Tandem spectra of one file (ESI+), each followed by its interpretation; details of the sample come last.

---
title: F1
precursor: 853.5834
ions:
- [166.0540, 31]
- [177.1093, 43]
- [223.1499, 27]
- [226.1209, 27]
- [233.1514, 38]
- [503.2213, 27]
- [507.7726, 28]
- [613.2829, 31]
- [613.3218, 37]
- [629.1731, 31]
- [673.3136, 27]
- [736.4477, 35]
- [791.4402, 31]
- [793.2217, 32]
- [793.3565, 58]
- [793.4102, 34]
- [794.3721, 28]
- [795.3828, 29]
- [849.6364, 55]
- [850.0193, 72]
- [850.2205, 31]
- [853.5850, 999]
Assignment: Best ion formula, uncertain: C42H86NaO15+. Another ion of the same compound would help confirm this. Eluted at 360 s.

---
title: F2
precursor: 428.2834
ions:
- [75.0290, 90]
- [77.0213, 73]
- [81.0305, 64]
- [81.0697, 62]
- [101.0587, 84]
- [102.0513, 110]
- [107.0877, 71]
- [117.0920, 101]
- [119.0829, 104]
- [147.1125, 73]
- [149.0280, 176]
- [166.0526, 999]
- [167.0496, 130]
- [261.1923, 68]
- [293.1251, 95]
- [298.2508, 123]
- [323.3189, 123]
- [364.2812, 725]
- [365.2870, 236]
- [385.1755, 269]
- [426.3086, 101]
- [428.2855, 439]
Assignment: C23H42NO4S+; most likely C23H41NO4S as [M+H]+. No structure assigned. Eluted at 361 s.

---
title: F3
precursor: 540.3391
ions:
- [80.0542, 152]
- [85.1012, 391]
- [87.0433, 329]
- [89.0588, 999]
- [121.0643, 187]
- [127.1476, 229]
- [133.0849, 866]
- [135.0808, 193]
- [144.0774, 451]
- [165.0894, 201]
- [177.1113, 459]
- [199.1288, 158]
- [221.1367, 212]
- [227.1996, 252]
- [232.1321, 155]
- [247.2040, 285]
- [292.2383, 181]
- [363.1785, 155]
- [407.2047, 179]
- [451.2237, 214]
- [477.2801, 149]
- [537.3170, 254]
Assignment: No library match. No formula scored well. Fragments with one fitting formula: 127.1476 C9H19+, 121.0643 C8H9O+, 89.0588 C4H9O2+, 87.0433 C4H7O2+, 85.1012 C6H13+. Often a marker: 89.0588 (polyethylene glycol unit); isomers are possible. Eluted at 374 s.

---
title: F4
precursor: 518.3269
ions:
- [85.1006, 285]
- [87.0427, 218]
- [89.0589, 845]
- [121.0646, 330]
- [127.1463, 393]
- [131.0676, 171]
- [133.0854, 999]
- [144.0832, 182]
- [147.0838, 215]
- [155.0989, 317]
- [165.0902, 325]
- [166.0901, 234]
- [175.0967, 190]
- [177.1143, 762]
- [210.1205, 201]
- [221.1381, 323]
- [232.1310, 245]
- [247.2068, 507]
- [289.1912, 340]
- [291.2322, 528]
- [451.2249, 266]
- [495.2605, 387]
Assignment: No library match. No formula scored well. Fragments with one fitting formula: 133.0854 C6H13O3+, 121.0646 C8H9O+, 89.0589 C4H9O2+, 85.1006 C6H13+. Often a marker: 133.0854 (polyethylene glycol unit), 89.0589 (polyethylene glycol unit); isomers are possible. Eluted at 375 s.

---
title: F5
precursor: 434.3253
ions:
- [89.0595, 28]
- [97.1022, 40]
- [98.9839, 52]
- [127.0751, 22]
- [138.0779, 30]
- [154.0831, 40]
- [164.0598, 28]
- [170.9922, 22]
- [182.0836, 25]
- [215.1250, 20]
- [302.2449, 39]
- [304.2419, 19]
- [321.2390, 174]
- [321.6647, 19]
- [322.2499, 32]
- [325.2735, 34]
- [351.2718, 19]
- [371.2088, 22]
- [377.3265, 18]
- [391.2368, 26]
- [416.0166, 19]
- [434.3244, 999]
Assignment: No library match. No formula scored well. Fragments with one fitting formula: 127.0751 C7H11O2+, 89.0595 C4H9O2+. Often a marker: 89.0595 (polyethylene glycol unit); isomers are possible. Eluted at 399 s.

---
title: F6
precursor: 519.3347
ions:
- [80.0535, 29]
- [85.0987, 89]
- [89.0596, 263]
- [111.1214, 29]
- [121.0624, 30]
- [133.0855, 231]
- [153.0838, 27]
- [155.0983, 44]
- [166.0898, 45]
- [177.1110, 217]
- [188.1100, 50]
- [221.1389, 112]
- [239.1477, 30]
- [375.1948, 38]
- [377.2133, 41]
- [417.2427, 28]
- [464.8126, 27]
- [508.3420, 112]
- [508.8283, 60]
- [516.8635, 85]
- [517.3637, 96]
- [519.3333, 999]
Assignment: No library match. No formula scored well. Fragments with one fitting formula: 133.0855 C6H13O3+, 89.0596 C4H9O2+. Often a marker: 133.0855 (polyethylene glycol unit), 89.0596 (polyethylene glycol unit); isomers are possible. Eluted at 402 s.

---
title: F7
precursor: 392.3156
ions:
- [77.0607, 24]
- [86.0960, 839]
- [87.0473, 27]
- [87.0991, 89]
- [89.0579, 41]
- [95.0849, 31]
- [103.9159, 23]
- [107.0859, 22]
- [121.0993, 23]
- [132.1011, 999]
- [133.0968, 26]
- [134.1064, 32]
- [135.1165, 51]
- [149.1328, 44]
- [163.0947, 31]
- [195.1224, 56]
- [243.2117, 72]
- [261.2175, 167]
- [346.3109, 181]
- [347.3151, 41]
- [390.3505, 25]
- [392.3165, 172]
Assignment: C24H42NO3+; most likely C24H41NO3 as [M+H]+. No structure assigned. Likely class: Carboxylic acids and derivatives. A better scan would help confirm this. Eluted at 414 s.
Peak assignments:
86.0960: C5H12N+
132.1011: C6H14NO2+
135.1165: C10H15+
149.1328: C11H17+
392.3165: C24H42NO3+ precursor

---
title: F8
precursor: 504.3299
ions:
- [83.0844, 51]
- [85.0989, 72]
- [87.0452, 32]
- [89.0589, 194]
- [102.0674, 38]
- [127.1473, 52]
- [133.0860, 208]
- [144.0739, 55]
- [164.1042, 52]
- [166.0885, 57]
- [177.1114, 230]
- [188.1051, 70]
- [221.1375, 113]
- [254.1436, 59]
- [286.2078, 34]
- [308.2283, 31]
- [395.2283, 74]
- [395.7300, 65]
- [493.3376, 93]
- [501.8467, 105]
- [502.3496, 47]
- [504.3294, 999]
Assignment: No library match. No formula scored well. Fragments with one fitting formula: 133.0860 C6H13O3+, 127.1473 C9H19+, 89.0589 C4H9O2+. Often a marker: 133.0860 (polyethylene glycol unit), 89.0589 (polyethylene glycol unit); isomers are possible. Eluted at 420 s.

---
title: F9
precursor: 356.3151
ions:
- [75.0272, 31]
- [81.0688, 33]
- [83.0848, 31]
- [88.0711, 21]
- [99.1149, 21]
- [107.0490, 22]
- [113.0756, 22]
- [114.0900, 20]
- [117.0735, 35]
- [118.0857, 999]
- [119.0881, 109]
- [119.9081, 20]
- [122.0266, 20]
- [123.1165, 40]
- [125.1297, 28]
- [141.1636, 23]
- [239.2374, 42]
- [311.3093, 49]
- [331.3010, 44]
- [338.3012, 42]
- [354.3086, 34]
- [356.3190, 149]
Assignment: [M+H]+ of C21H41NO3; a weak lead is N-Palmitoyl valine, CCCCCCCCCCCCCCCC(=O)NC(C(=O)O)C(C)C or something close to it. Likely class: Carboxylic acids and derivatives. Eluted at 437 s.
Peak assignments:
118.0857: C5H12NO2+

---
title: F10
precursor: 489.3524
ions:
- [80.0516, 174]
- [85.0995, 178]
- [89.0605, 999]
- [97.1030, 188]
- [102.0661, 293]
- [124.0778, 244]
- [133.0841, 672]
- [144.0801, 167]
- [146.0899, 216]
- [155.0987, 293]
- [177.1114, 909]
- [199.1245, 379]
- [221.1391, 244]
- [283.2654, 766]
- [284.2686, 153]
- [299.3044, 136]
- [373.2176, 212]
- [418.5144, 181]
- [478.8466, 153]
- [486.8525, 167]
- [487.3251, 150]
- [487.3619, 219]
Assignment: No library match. No formula scored well. Fragments with one fitting formula: 144.0801 C10H10N+, 102.0661 C3H8N3O+. Eluted at 439 s.

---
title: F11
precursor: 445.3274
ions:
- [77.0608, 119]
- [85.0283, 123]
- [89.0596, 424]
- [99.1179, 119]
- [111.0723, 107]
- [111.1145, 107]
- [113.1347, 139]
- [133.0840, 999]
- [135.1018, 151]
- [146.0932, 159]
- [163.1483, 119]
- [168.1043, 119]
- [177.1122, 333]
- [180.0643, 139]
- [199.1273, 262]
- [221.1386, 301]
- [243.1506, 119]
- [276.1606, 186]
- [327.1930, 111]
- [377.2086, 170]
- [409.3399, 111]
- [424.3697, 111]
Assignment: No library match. No formula scored well. Fragments with one fitting formula: 89.0596 C4H9O2+, 85.0283 C4H5O2+. Often a marker: 89.0596 (polyethylene glycol unit); isomers are possible. Eluted at 442 s.

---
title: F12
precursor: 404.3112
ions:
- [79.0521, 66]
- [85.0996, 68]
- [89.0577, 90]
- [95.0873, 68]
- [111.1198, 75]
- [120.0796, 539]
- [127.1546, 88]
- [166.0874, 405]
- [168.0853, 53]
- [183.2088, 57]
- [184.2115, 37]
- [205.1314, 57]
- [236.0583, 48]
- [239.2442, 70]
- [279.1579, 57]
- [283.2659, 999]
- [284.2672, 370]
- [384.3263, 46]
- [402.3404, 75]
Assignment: Best ion formula, uncertain: C23H43NNaO3+. Another ion of the same compound would help confirm this. Eluted at 447 s.

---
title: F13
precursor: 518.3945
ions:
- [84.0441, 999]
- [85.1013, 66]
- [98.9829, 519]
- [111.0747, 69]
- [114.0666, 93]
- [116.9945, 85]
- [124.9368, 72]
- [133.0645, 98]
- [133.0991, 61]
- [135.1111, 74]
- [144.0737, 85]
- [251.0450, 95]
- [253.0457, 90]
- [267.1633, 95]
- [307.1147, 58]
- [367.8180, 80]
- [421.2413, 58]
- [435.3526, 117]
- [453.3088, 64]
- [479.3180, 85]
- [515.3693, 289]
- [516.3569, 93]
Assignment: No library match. No formula scored well. Fragments with one fitting formula: 85.1013 C6H13+, 84.0441 C4H6NO+. Often a marker: 84.0441 (glutamate or glutamine fragment); isomers are possible. Eluted at 529 s.

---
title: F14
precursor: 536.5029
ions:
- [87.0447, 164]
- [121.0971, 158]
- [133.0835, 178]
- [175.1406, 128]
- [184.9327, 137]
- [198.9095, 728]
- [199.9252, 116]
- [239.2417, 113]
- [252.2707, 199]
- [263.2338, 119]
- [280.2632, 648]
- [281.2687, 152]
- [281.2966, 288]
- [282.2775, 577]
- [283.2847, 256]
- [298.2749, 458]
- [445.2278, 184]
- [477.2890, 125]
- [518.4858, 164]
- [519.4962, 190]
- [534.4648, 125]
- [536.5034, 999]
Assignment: Best ion formula, uncertain: C34H66NO3+. Eluted at 532 s.

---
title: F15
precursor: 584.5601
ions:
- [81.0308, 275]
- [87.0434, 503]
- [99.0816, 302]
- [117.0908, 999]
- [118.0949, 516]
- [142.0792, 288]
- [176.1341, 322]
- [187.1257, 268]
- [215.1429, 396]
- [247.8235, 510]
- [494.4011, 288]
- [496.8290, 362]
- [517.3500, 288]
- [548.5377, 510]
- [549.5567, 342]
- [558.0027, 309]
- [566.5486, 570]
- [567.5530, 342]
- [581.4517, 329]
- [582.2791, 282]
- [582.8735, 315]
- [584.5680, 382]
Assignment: Composition C36H74NO4+; not identified further. Some main peaks are unassigned, so the spectrum may be mixed. Eluted at 539 s.

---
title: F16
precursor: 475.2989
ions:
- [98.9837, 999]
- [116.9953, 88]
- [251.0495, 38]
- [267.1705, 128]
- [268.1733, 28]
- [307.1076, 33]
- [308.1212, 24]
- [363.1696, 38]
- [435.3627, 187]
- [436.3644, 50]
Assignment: Best ion formula, uncertain: C28H44O4P+. A better scan would help confirm this. Eluted at 540 s.
Peak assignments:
98.9837: H4O4P+
267.1705: C12H28O4P+
Structure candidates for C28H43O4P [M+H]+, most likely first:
CC(C)(C)CC(C)(C)c1ccc(OP(=O)(O)Oc2ccc(C(C)(C)CC(C)(C)C)cc2)cc1 0.11
bis(2,4-ditert-butylphenyl) hydrogen phosphate, CC(C)(C)c1ccc(OP(=O)(O)Oc2ccc(C(C)(C)C)cc2C(C)(C)C)c(C(C)(C)C)c1 0.04
other 0.85

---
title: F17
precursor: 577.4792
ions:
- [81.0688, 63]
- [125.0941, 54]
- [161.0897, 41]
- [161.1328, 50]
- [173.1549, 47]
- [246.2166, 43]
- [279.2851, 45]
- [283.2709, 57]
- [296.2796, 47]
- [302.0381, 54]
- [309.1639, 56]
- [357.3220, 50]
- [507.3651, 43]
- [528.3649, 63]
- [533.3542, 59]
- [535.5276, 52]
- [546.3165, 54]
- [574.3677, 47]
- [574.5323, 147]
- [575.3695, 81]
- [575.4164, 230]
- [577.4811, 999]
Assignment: Best ion formula, uncertain: C34H66NaO5+. Another ion of the same compound would help confirm this. Eluted at 618 s.

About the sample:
Species: Homo sapiens
Mass spectrometer: maXis
Study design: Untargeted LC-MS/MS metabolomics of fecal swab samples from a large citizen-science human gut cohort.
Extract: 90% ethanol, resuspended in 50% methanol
Material: feces
Clinical group: unhealthy (not otherwise specified)
Dataset: AmericanGut3K dataset
